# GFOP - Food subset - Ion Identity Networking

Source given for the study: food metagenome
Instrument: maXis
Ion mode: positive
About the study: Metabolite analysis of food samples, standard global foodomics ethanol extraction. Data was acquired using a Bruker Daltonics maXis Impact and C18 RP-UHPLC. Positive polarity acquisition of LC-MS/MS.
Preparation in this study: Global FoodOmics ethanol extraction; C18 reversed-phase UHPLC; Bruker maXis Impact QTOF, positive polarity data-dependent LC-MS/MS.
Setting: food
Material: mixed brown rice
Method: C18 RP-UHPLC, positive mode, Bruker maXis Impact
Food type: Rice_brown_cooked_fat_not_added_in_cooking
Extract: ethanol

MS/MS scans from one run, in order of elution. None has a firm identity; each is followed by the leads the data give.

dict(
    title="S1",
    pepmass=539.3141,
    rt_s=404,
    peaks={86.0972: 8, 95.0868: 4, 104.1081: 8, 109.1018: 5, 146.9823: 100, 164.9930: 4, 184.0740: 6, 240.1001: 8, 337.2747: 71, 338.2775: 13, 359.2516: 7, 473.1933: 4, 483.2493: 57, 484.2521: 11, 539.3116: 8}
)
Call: Ion formula probably C29H48O7P+. This ion alone may not settle the call.

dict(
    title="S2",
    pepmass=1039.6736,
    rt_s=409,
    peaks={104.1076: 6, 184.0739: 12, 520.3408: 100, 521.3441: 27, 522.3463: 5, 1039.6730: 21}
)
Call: Ion formula probably C52H101N2O14P2+. Much of the strong signal is not assigned to this ion.

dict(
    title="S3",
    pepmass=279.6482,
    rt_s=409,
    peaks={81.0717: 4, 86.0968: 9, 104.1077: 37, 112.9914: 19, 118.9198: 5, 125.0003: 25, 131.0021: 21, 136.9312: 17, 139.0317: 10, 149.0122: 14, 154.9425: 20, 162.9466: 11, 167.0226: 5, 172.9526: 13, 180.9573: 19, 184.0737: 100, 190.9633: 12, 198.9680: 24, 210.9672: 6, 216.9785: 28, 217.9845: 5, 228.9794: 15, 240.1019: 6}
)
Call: Not annotated.

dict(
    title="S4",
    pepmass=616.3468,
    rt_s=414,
    peaks={104.1074: (11, "C5H14NO+"), 122.0624: 14, 140.0697: 13, 146.9817: 9, 170.0851: 8, 184.0740: (31, "C5H15NO4P+"), 188.0921: (44, "C8H14NO4+"), 220.0412: 12, 294.0713: 7, 313.2289: 10, 313.2737: (100, "C19H37O3+"), 314.2766: 20, 331.9543: 9, 351.9693: 8, 373.9557: 7, 415.9771: 10, 455.9861: 8, 475.9888: 10, 477.9906: 24, 514.2972: (25, "C26H45NO7P+"), 515.3045: 8, 532.3045: (42, "C26H47NO8P+ (loss of CH8O4)"), 533.3100: 9, 540.0098: 35, 558.0179: 16, 562.3088: 8}
)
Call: Ion C27H55NO12P+, likely [M+H]+ of C27H54NO12P; structure open. Likely class: Glycerophospholipids.
Chance of each structure for C27H54NO12P [M+H]+: CCCCCCCCCCCCCCCC(=O)OCC(O)COP(=O)(O)OCCNCC1(O)OCC(O)C(O)C1O 0.41; CCCCCCCCCCCCCCCC(=O)OC(CO)COP(=O)(O)OCCNCC1(O)OCC(O)C(O)C1O 0.13; none of these 0.46

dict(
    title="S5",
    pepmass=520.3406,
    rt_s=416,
    peaks={86.0971: (4, "C5H12N+"), 104.1075: (19, "C5H14NO+"), 125.0006: (7, "C2H6O4P+"), 146.9826: 11, 184.0738: (100, "C5H15NO4P+"), 185.0773: 6, 313.2753: (14, "C19H37O3+"), 459.2505: 7, 520.3403: (20, "C26H51NO7P+ precursor")}
)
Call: A weak lead: LPC 18:2, C26H50NO7P, [M+H]+.

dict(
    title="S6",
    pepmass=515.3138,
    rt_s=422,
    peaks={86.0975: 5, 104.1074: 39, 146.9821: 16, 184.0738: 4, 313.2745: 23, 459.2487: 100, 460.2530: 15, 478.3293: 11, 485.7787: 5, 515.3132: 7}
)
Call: Candidate ion formulas, none certain: C29H43N2O6+ (score 0.13, explains 53%). By mass alone: 104.1074 C5H14NO+.

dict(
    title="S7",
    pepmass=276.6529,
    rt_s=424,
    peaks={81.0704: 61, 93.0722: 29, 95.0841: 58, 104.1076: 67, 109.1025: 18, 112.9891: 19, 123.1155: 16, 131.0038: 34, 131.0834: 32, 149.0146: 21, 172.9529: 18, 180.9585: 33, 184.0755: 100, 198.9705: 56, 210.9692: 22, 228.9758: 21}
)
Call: Likely inorganic or metal-containing ion. This scan alone may not settle the call.

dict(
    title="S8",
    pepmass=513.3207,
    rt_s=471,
    peaks={155.0116: (13, "C3H8O5P+"), 173.0217: (6, "C3H10O6P+"), 341.3072: (100, "C21H41O3+"), 342.3094: 27}
)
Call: Probably LPG 18:0, C24H49O9P, as [M+H]+.

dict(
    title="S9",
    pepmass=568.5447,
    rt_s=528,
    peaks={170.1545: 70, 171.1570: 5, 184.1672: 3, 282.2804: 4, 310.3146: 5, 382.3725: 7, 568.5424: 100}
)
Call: Candidate ion formulas, none certain: C39H70NO+ (score 0.24, explains 46%).

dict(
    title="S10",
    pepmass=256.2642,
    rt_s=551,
    peaks={69.0703: (8, "C5H9+"), 84.0779: 7, 95.0810: 4, 97.1021: (6, "C7H13+"), 238.2536: (14, "C16H32N+ (loss of H2O)"), 239.2542: 6, 256.2646: (100, "C16H34NO+ precursor")}
)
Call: Ion C16H34NO+, likely [M+H]+ of C16H33NO; structure open.

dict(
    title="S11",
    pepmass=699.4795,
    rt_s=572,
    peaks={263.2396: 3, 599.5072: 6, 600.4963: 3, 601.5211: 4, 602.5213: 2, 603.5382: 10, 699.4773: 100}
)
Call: Ion formula probably C39H70O8P+. The selected precursor is its M+2 isotope peak.

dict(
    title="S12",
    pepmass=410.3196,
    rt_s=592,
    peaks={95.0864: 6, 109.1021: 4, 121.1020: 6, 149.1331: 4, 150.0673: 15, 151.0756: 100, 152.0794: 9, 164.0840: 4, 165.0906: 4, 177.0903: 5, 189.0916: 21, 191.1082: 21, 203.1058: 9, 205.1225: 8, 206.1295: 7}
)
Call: By mass alone: 121.1020 C9H13+, 95.0864 C7H11+.

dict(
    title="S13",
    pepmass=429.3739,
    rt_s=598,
    peaks={81.0710: (7, "C6H9+"), 95.0860: (8, "C7H11+"), 107.0848: 6, 109.1029: 9, 121.1025: (6, "C9H13+"), 131.0792: 5, 135.1154: 5, 145.1019: (5, "C11H13+"), 147.1203: 8, 149.1335: (6, "C11H17+"), 157.1019: (8, "C12H13+"), 159.1164: (13, "C12H15+"), 161.1324: (5, "C12H17+"), 163.1114: (7, "C11H15O+"), 173.1291: 5, 175.1140: 14, 177.1611: 6, 197.1324: (8, "C15H17+"), 229.0002: 5, 253.1967: 6, 393.3504: 10, 411.3615: (28, "C29H47O+ (loss of H2O)"), 427.3509: 5, 429.3737: (100, "C29H49O2+ precursor")}
)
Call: Ion formula C29H49O2+; adduct and structure open. This scan alone may not settle the call.

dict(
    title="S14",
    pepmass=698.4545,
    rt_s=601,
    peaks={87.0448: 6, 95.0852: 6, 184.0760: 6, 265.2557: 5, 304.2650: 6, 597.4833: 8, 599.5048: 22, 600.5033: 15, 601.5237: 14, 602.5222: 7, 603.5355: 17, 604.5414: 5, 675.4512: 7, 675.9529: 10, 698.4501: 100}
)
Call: By mass alone: 95.0852 C7H11+, 87.0448 C4H7O2+.

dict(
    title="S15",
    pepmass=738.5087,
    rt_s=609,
    peaks={109.1008: (6, "C8H13+"), 121.0996: 5, 184.0735: (35, "C5H15NO4P+"), 304.2609: 7, 306.2789: (17, "C20H36NO+"), 308.2971: (13, "C20H38NO+"), 337.2739: (5, "C21H37O3+"), 597.4886: 100, 598.4922: 49, 599.4996: 11, 601.5250: 5, 735.4461: 7}
)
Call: Ion formula C41H73NO8P+; adduct and structure open. Likely class: Glycerophospholipids.

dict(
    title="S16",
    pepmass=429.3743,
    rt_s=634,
    peaks={107.0878: 6, 135.0830: 8, 137.0949: 7, 149.0954: 28, 159.1173: (6, "C12H15+"), 163.1133: (18, "C11H15O+"), 165.0917: (100, "C10H13O2+"), 166.0955: 12, 167.0753: 11, 175.1107: 13, 177.0872: 19, 177.1253: 6, 187.1125: (6, "C13H15O+"), 191.1076: (21, "C12H15O2+"), 201.1289: (5, "C14H17O+"), 203.1026: 5, 205.1245: 26, 219.1402: 11, 233.1519: 7, 261.1877: 7, 303.2377: 5, 429.3743: (21, "C29H49O2+ precursor")}
)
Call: Ion formula C29H49O2+; adduct and structure open. Likely class: Prenol lipids. This scan alone may not settle the call.
Chance of each structure for C29H48O2 [M+H]+: C=C(C)CCCC(C)CCCC(C)CCCC1(C)CCc2c(C)c(O)c(C)c(C)c2O1 0.30; C=C(C)C(CCC(C)CCCC(C)C)CCC1(C)CCc2c(C)c(O)c(C)c(C)c2O1 0.03; none of these 0.67

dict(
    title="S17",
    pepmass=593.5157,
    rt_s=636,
    peaks={95.0867: (7, "C7H11+"), 109.1012: (8, "C8H13+"), 123.1176: (4, "C9H15+"), 239.2356: 9, 245.2261: (5, "C18H29+"), 263.2373: (12, "C18H31O+"), 310.3122: 9, 313.2748: (100, "C19H37O3+"), 314.2792: 21, 327.3401: 5, 337.2740: (79, "C21H37O3+"), 338.2804: 19, 575.5029: (26, "C37H67O4+ (loss of H2O)"), 576.5076: 11}
)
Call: Ion formula probably C37H69O5+.

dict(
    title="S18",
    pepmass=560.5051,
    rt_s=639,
    peaks={95.0861: (5, "C7H11+"), 163.0400: (6, "C9H7O3+"), 250.2550: (10, "C17H32N+"), 262.2530: (100, "C18H32N+"), 263.2571: 18, 280.2637: (21, "C18H34NO+"), 281.2644: 5, 542.4919: 5}
)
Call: A weak lead: Cer 36:4;O2, C36H65NO3, [M+H]+.

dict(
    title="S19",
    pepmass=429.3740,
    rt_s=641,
    peaks={95.0858: (5, "C7H11+"), 109.1025: (4, "C8H13+"), 135.0819: 5, 137.0589: 7, 149.0956: (12, "C10H13O+"), 151.0743: 14, 163.1115: (16, "C11H15O+"), 165.0553: 12, 165.0912: (100, "C10H13O2+"), 166.0956: 11, 167.0710: 32, 175.1116: (9, "C12H15O+"), 177.0924: (15, "C11H13O2+"), 178.0945: 5, 179.0710: 5, 191.1077: (15, "C12H15O2+"), 193.0868: 8, 203.1096: 7, 205.1221: (16, "C13H17O2+"), 207.1032: 9, 219.1397: (10, "C14H19O2+"), 233.1539: (5, "C15H21O2+"), 426.3736: 5, 429.3723: (17, "C29H49O2+ precursor")}
)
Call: Ion formula C29H49O2+; adduct and structure open. Likely class: Prenol lipids. This scan alone may not settle the call.
Chance of each structure for C29H48O2 [M+H]+: C=C(C)CCCC(C)CCCC(C)CCCC1(C)CCc2c(C)c(O)c(C)c(C)c2O1 0.30; C=C(C)C(CCC(C)CCCC(C)C)CCC1(C)CCc2c(C)c(O)c(C)c(C)c2O1 0.03; none of these 0.67
